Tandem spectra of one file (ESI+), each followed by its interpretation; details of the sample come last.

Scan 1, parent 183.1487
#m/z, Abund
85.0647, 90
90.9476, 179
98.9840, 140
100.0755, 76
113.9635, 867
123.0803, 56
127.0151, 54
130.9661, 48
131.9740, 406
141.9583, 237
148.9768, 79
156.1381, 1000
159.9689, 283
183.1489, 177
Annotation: Ion formula C10H19N2O+; adduct and structure open. A better scan would help confirm this. Some main peaks are unassigned, so the spectrum may be mixed. Retention time: 2.7 min.

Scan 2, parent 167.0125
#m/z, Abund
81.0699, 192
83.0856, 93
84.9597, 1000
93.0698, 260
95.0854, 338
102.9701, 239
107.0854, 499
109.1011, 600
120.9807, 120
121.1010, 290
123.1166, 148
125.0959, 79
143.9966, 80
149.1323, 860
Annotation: Reads as calcium adduct ion (CaC5H7N2O2+). Confidence 0.52. Retention time: 3.0 min.

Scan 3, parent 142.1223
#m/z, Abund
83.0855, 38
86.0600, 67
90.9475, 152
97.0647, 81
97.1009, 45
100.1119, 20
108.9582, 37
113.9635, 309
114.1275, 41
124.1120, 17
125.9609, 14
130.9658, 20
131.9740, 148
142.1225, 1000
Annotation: Ion formula probably C8H16NO+. Retention time: 2.5 min.

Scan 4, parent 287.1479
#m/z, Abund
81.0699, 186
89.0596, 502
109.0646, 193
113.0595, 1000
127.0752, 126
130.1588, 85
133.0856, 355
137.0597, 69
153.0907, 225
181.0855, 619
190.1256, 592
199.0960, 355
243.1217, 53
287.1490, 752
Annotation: Ion formula probably C14H23O6+. The call may need more than this one scan. Confidence 0.59. Retention time: 3.2 min.
Possible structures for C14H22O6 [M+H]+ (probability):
37% C=C(C)C(=O)OCCOCCOCCOC(=O)C(=C)C
63% something else
Peaks:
81.0699: C6H9+
89.0596: C4H9O2+
109.0646: C7H9O+
113.0595: C6H9O2+
127.0752: C7H11O2+
133.0856: C6H13O3+
137.0597: C8H9O2+
153.0907: C9H13O2+
181.0855: C10H13O3+
199.0960: C10H15O4+
243.1217: C12H19O5+
287.1490: C14H23O6+ (precursor)

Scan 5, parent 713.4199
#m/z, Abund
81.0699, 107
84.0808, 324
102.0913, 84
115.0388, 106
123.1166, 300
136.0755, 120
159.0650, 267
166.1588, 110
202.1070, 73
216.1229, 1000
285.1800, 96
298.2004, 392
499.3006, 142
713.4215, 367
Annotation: Ion formula probably C36H61N2O12+. Confidence 0.67. Retention time: 2.5 min.
Peaks:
81.0699: C6H9+
84.0808: C5H10N+
102.0913: C5H12NO+
115.0388: C5H7O3+
123.1166: C9H15+
136.0755: C8H10NO+
159.0650: C7H11O4+
166.1588: C11H20N+
202.1070: C9H16NO4+
216.1229: C10H18NO4+
285.1800: C14H25N2O4+
298.2004: C16H28NO4+
499.3006: C25H43N2O8+
713.4215: C36H61N2O12+ (precursor)

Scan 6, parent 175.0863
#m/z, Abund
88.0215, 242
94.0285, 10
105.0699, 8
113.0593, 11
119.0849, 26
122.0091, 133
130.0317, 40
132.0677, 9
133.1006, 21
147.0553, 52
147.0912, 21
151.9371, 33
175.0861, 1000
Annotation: Ion formula probably C10H11N2O+. The call may need more than this one scan. Retention time: 2.9 min.

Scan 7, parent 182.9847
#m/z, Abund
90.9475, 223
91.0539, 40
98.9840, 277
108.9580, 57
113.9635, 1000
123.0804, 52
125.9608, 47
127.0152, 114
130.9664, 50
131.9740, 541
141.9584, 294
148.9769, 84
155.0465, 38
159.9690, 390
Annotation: Likely inorganic or metal-containing ion. Confidence 0.80. Retention time: 2.7 min.

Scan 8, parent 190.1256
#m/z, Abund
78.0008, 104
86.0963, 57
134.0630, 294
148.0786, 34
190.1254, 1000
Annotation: Likely formula C9H19NOS ([M+H]+, ion C9H20NOS+). Confidence 0.87. Retention time: 3.2 min.
Peaks:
78.0008: CH4NOS+
86.0963: C5H12N+
134.0630: C5H12NOS+
148.0786: C6H14NOS+
190.1254: C9H20NOS+ (precursor)

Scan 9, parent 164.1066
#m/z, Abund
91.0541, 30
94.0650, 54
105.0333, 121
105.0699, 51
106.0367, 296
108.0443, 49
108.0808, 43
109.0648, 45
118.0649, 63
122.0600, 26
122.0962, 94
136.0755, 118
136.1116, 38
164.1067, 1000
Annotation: Ion formula C10H14NO+; adduct and structure open. Confidence 0.99. Retention time: 3.4 min.
Peaks:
91.0541: C7H7+
94.0650: C6H8N+
105.0333: C7H5O+
105.0699: C8H9+
108.0443: C6H6NO+
108.0808: C7H10N+
109.0648: C7H9O+
118.0649: C8H8N+
122.0600: C7H8NO+
122.0962: C8H12N+
136.0755: C8H10NO+
136.1116: C9H14N+
164.1067: C10H14NO+ (precursor)

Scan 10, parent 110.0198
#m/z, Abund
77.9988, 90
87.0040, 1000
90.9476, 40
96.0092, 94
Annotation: Reads as magnesium adduct ion (MgC2H4N3O+). A better scan would help confirm this. Confidence 0.90. Retention time: 2.6 min.

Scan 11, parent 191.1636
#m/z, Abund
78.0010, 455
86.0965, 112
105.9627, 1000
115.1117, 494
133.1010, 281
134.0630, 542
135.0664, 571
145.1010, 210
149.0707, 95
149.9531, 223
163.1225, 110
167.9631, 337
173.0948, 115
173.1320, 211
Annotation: By mass alone: 115.1117 C7H15O+. Formula: undetermined. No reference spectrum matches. Retention time: 3.3 min.

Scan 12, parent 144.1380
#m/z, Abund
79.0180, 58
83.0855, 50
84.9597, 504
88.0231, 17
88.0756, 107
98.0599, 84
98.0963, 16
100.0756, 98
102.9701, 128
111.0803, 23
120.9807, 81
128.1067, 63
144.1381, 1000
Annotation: Ion formula probably C8H18NO+. Retention time: 2.7 min.

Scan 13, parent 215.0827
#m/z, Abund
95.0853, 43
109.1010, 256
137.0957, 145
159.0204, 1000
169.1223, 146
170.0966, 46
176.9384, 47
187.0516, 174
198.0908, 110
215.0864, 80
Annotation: [M+H]+ of C10H15O3P; best candidate, uncertain: diethoxyphosphorylbenzene, CCOP(=O)(OCC)c1ccccc1. Confidence 0.53. Retention time: 3.2 min.
Possible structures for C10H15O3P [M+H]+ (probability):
53% diethoxyphosphorylbenzene, CCOP(=O)(OCC)c1ccccc1
47% something else
Peaks:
95.0853: C7H11+
109.1010: C8H13+
159.0204: C6H8O3P+
187.0516: C8H12O3P+

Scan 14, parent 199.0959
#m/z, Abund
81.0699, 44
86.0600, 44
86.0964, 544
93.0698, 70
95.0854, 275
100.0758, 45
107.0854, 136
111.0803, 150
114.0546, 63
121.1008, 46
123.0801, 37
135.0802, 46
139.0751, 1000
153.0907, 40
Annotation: Losses from the precursor: C2H4O2 to 139.0751. By mass alone: 111.0803 C7H11O+, 107.0854 C8H11+, 95.0854 C7H11+, 93.0698 C7H9+. Formula: undetermined. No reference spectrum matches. Retention time: 2.6 min.

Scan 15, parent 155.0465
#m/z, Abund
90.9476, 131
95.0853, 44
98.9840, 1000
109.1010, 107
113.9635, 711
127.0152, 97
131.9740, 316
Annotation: Ion formula probably C4H12O4P+. Possibly formed in the source. Some main peaks are unassigned, so the spectrum may be mixed. Retention time: 2.6 min.

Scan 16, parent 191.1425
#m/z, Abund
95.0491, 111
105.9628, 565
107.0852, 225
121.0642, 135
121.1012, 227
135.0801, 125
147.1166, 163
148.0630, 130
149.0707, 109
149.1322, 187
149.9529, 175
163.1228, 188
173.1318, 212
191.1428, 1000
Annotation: Ion formula C13H19O+; adduct and structure open. Confidence 0.99. Retention time: 3.1 min.
Peaks:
95.0491: C6H7O+
107.0852: C8H11+
121.0642: C8H9O+
121.1012: C9H13+
135.0801: C9H11O+
147.1166: C11H15+
149.1322: C11H17+
173.1318: C13H17+
191.1428: C13H19O+ (precursor)

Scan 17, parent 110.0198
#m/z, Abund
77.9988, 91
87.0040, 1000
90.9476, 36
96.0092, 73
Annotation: Reads as magnesium adduct ion (MgC2H4N3O+). A better scan would help confirm this. Confidence 0.90. Retention time: 3.0 min.

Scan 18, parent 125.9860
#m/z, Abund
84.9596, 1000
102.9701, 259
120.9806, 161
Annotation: Reads as calcium adduct ion (CaC3H4NO2+). Confidence 0.65. Retention time: 2.6 min.

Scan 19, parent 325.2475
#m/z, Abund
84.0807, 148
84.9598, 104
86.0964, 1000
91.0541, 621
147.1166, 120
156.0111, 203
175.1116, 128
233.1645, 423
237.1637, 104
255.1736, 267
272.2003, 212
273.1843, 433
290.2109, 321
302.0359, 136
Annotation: Losses from the precursor: H2O + NH3 to 290.2109. By mass alone: 147.1166 C11H15+, 91.0541 C7H7+, 86.0964 C5H12N+, 84.0807 C5H10N+. Often a marker: 91.0541 (benzyl or tropylium), 86.0964 (leucine or isoleucine immonium); isomers are possible. Candidate ion formulas, none certain: C18H33N2O3+ (score 0.30, explains 56%). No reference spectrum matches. Retention time: 3.2 min.

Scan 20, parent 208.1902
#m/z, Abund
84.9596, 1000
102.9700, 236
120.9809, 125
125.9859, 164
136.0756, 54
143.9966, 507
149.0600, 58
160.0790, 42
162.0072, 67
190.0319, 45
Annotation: Ion formula probably C10H26NO3+. Another ion of the same compound would help confirm this. Some main peaks are unassigned, so the spectrum may be mixed. Retention time: 3.3 min.

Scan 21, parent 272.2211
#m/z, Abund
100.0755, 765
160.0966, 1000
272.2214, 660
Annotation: Likely formula C15H29NO3 ([M+H]+, ion C15H30NO3+). Confidence 0.85. Retention time: 3.4 min.
Possible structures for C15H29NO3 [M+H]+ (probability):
7% octyl 5-acetamidopentanoate, CCCCCCCCOC(=O)CCCCNC(C)=O
3% octan-2-yl 5-acetamidopentanoate, CCCCCCC(C)OC(=O)CCCCNC(C)=O
90% something else
Peaks:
100.0755: C5H10NO+
160.0966: C7H14NO3+
272.2214: C15H30NO3+ (precursor)

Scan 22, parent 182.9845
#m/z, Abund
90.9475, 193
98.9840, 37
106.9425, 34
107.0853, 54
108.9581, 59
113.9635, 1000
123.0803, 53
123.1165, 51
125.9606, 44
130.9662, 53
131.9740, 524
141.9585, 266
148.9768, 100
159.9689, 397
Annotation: Likely inorganic or metal-containing ion. Confidence 0.80. Retention time: 3.1 min.

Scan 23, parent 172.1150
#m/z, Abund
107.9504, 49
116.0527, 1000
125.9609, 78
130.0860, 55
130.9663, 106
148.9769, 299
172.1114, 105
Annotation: Ion formula C9H18NS+; adduct and structure open. A better scan would help confirm this. Confidence 0.96. Retention time: 2.9 min.
Possible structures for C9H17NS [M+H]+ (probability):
8% CC1=NC(CC(C)C)SC1C
3% CCC(C)CCCCN=C=S (in silico)
89% something else
Peaks:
116.0527: C5H10NS+

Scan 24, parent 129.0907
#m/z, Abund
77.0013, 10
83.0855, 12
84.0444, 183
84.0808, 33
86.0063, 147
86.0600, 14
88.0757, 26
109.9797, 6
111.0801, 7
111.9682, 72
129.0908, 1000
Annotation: By mass alone: 88.0757 C4H10NO+, 86.0600 C4H8NO+, 84.0808 C5H10N+, 84.0444 C4H6NO+, 83.0855 C6H11+. Often a marker: 84.0808 (lysine or pipecolate immonium), 84.0444 (glutamate or glutamine fragment); isomers are possible. Formula: undetermined. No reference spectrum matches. Retention time: 2.8 min.

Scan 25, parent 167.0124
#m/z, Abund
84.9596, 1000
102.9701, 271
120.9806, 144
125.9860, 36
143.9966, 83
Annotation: Likely inorganic or metal-containing ion. Confidence 0.80. Retention time: 3.4 min.

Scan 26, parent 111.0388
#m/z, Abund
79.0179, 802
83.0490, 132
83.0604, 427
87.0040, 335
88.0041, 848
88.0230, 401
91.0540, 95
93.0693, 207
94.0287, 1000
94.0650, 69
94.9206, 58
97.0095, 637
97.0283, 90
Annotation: Formula: undetermined. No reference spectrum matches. Retention time: 3.3 min.

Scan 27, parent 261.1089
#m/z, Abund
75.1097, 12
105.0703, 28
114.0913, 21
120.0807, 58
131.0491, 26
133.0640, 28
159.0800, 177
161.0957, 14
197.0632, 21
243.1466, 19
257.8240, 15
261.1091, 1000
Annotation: By mass alone: 114.0913 C6H12NO+, 105.0703 C8H9+. Formula: undetermined. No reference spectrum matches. Retention time: 3.3 min.

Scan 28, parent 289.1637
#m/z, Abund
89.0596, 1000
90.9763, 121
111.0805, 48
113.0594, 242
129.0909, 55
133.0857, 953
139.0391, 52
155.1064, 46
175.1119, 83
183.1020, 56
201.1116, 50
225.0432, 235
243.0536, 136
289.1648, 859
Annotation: Likely formula C14H24O6 ([M+H]+, ion C14H25O6+). A better scan would help confirm this. Confidence 0.87. Retention time: 3.3 min.
Peaks:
89.0596: C4H9O2+
111.0805: C7H11O+
113.0594: C6H9O2+
129.0909: C7H13O2+
133.0857: C6H13O3+
139.0391: C7H7O3+
155.1064: C9H15O2+
175.1119: C12H15O+
183.1020: C10H15O3+
201.1116: C10H17O4+
289.1648: C14H25O6+ (precursor)

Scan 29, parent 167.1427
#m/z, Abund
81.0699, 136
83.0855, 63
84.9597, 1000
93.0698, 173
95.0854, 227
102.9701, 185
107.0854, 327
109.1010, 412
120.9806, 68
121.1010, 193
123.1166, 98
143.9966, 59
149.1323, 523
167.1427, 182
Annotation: Ion formula C11H19O+; adduct and structure open. Confidence 1.00. Retention time: 3.0 min.
Peaks:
81.0699: C6H9+
83.0855: C6H11+
93.0698: C7H9+
95.0854: C7H11+
107.0854: C8H11+
109.1010: C8H13+
121.1010: C9H13+
123.1166: C9H15+
149.1323: C11H17+
167.1427: C11H19O+ (precursor)

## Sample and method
Species: Homo sapiens
Mass spectrometer: Q Exactive
Study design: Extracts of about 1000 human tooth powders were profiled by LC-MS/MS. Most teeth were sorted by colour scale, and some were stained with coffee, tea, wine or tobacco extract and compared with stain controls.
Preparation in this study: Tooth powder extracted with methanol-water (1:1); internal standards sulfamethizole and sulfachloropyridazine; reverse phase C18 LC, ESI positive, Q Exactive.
Material: tooth powder
Method: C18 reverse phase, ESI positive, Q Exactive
Extract: methanol-water (1:1)
Clinical group: no disease reported
Data set: phase2 1000 teeth
